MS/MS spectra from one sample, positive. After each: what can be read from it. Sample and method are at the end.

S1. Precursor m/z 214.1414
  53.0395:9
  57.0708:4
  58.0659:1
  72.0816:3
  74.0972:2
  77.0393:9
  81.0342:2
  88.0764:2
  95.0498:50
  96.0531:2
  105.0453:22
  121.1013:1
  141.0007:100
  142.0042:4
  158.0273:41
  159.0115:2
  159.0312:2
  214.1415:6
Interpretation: The ion is C9H21NNaO3+. This ion alone may not settle the call. Much of the strong signal is not assigned to this ion. tR 0.9 min.

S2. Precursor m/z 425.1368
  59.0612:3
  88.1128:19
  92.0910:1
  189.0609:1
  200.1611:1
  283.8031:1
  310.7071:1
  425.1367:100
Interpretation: The ion is C22H26KO6+. This ion alone may not settle the call. tR 0.9 min.

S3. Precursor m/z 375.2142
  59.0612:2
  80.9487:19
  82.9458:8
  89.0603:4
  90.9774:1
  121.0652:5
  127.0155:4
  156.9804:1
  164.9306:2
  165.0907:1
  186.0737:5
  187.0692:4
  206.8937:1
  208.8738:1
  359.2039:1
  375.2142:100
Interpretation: Best ion formula, uncertain: C20H32NaO5+. A better scan would help confirm this. tR 0.8 min.

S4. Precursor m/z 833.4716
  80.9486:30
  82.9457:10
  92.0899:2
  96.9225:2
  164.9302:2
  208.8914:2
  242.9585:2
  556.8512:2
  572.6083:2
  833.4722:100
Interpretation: Best ion formula, uncertain: C36H74NaO19+. This ion alone may not settle the call. tR 0.8 min.

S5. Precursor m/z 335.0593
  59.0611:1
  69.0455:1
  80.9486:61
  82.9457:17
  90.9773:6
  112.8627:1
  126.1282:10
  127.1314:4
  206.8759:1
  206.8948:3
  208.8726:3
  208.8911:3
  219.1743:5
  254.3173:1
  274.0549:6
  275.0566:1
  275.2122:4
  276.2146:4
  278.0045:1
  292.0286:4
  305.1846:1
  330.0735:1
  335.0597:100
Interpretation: Likely inorganic or metal-containing ion. tR 0.8 min.

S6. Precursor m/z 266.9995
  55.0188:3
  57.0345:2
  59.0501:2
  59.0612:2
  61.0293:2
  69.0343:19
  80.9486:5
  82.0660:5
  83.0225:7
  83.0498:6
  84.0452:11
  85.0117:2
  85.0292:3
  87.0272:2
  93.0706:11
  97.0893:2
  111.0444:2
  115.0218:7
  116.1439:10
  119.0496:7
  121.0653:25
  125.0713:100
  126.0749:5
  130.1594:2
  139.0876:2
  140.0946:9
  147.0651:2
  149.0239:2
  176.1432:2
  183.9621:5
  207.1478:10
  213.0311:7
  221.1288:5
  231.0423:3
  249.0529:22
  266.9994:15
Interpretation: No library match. No formula scored well. tR 0.9 min.

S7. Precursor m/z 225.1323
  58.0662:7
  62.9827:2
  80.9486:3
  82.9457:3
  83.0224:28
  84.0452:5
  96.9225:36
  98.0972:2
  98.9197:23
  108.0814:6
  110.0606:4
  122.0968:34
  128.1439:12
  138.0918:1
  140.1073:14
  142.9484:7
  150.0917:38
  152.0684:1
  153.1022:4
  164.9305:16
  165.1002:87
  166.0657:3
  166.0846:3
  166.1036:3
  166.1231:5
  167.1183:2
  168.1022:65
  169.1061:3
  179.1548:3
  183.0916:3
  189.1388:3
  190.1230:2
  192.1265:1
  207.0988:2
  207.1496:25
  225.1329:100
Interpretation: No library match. No formula scored well. By mass alone: 84.0452 C4H6NO+. tR 0.8 min.

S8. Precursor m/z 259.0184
  59.0613:10 C2H7N2+
  60.0565:2
  62.9827:1
  64.9781:1
  80.9486:6
  82.9457:5
  84.0064:11 CH3NNaO2+
  85.0113:44 C4H5S+
  86.0147:1
  92.0171:16 C2H6NOS+
  98.0973:3 C6H12N+
  103.9583:1
  111.9833:17 C2H3NNaOS+
  112.9913:9
  113.0604:1
  113.9990:2 C2H5NNaOS+
  142.9479:1
  143.9548:2
  154.9695:5
  158.9643:2
  164.9301:9
  168.0456:2
  176.0201:2 C6H10NOS2+
  186.0737:3
  189.2159:1
  198.0022:52 C6H9NNaOS2+
  198.1857:2
  199.0037:1
  215.0287:34 C6H12N2NaOS2+
  216.0119:1
  259.0184:100 C7H12N2NaO3S2+ (precursor)
Interpretation: C7H12N2NaO3S2+; most likely C7H12N2O3S2 as [M+Na]+. No structure assigned. tR 0.8 min.
Structure candidates for C7H12N2O3S2 [M+Na]+, most likely first: NC(=O)CSSCC=CCOC(N)=O (in silico) (0.12); not listed (0.88)

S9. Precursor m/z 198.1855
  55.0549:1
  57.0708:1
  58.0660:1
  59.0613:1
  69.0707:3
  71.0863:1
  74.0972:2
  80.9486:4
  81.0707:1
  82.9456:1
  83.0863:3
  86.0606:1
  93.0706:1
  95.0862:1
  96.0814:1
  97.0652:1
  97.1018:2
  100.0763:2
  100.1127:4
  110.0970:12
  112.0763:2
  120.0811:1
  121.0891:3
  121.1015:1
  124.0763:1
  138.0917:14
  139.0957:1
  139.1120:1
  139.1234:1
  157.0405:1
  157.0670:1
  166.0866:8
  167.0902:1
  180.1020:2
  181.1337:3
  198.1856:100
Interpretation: Best ion formula, uncertain: C12H24NO+. tR 0.8 min.

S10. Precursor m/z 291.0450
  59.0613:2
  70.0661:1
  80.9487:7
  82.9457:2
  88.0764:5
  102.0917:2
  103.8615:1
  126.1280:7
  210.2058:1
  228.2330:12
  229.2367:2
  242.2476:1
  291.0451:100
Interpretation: Likely inorganic or metal-containing ion. A better scan would help confirm this. tR 0.9 min.

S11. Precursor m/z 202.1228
  57.0709:1
  58.0660:1
  59.0613:24
  60.0563:2
  60.0646:1
  62.0609:6 C2H8NO+
  81.0707:1
  84.0816:1
  85.0655:2
  86.0608:1
  98.0972:4 C6H12N+
  99.0811:4 C6H11O+
  99.1003:1
  100.0845:1
  102.0920:20 C5H12NO+
  103.0953:1
  123.1173:1
  141.1026:5
  141.1274:1
  142.1062:1
  142.1594:1
  143.1180:1
  144.1023:2
  145.0884:1
  146.0966:1
  146.1176:1
  161.0413:1
  173.0841:2
  174.0917:50 C11H12NO+
  175.0953:3
  202.1231:100 C13H16NO+ (precursor)
Interpretation: C13H16NO+; most likely C13H15NO as [M+H]+. No structure assigned. Likely class: Quinolines and derivatives. tR 0.8 min.
Structure candidates for C13H15NO [M+H]+, most likely first: 6-ethoxy-2,4-dimethylquinoline, CCOc1ccc2nc(C)cc(C)c2c1 (0.46); not listed (0.54)

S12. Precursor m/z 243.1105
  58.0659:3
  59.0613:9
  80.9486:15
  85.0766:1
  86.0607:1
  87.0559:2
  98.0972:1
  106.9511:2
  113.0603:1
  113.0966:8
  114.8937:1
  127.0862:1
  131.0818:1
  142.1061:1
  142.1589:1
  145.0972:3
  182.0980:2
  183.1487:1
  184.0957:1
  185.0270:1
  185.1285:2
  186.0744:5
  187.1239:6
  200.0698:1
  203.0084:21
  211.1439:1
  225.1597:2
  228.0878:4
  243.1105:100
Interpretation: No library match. No formula scored well. By mass alone: 145.0972 C6H13N2O2+, 113.0966 C7H13O+, 98.0972 C6H12N+, 87.0559 C3H7N2O+, 58.0659 C3H8N+. tR 0.8 min.

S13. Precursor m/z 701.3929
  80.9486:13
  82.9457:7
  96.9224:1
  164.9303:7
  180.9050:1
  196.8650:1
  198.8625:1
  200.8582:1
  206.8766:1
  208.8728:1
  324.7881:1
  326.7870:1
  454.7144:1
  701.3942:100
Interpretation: Best ion formula, uncertain: C30H62NaO16+. This ion alone may not settle the call. tR 0.7 min.

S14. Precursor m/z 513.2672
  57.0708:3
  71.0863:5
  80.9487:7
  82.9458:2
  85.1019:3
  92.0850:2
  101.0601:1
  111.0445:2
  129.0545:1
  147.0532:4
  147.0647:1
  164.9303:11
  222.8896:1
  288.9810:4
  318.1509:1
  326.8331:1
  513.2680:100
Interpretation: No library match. No formula scored well. By mass alone: 111.0445 C6H7O2+, 101.0601 C5H9O2+, 85.1019 C6H13+, 71.0863 C5H11+. tR 0.8 min.

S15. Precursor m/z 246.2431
  57.0707:2 C4H9+
  58.0661:10 C3H8N+
  59.0612:3
  70.0659:6 C4H8N+
  84.9605:4
  88.0763:11 C4H10NO+
  92.0839:1
  95.0247:1
  98.9873:3
  102.0919:3 C5H12NO+
  105.0701:1
  106.0870:5 C4H12NO2+
  113.0349:3
  116.9981:1
  122.8387:1
  124.0874:7
  126.1281:7 C8H16N+
  128.1349:5
  129.1391:1
  130.1426:4
  141.0661:5
  142.0700:1
  142.1594:1 C9H20N+
  144.9925:4
  163.0024:5
  184.2067:3 C12H26N+
  202.2171:1 C12H28NO+
  228.2331:6 C14H30NO+
  246.2431:100 C14H32NO2+ (precursor)
Interpretation: C14H32NO2+; most likely C14H31NO2 as [M+H]+. No structure assigned. tR 0.9 min.
Structure candidates, most likely first: 2-[decyl(2-hydroxyethyl)amino]ethanol, CCCCCCCCCCN(CCO)CCO as [M+H]+ (0.32); Myristic acid, CCCCCCCCCCCCCC(=O)O as [M+NH4]+ (0.32); not listed (0.36)

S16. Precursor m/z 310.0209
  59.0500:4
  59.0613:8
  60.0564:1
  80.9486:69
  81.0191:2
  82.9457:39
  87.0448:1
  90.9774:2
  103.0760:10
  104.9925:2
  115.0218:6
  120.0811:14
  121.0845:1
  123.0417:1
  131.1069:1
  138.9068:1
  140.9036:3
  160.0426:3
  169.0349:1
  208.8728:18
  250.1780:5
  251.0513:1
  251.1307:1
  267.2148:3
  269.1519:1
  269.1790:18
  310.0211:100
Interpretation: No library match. No formula scored well. By mass alone: 103.0760 C5H11O2+. tR 0.8 min.

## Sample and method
Source: Homo sapiens
Preparation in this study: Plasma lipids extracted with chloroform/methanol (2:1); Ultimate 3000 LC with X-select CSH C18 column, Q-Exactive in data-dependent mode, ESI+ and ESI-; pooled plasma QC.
Run details: extract: chloroform/methanol (2:1); method: positive mode (ESI+); material: plasma
Study: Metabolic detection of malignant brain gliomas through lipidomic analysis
Keywords: Malignant brain gliomas, Lipidomics
